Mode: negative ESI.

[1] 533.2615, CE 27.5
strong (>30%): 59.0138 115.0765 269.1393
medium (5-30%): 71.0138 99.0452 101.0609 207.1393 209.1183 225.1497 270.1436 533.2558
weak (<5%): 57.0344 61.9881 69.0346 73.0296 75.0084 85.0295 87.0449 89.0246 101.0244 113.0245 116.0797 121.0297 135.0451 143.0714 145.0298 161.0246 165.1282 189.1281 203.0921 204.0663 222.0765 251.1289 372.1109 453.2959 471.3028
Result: Ranked ion formulas (unconfirmed): C25H41O12- 0.73. Under C25H41O12-: assigned ions: 269.1393 C14H21O5-, 251.1289 C14H19O4-, 225.1497 C13H21O3-, 209.1183 C12H17O3-, 207.1393 C13H19O2-, 115.0765 C6H11O2-, 101.0609 C5H9O2-, 99.0452 C5H7O2-, 71.0138 C3H3O2-, 59.0138 C2H3O2-.

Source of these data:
Species named by the depositors: Perilla frutescens
Acquired on: Q Exactive
Study: Reference metabolome of Perilla frutescens, several tissues, redundant spectra removed
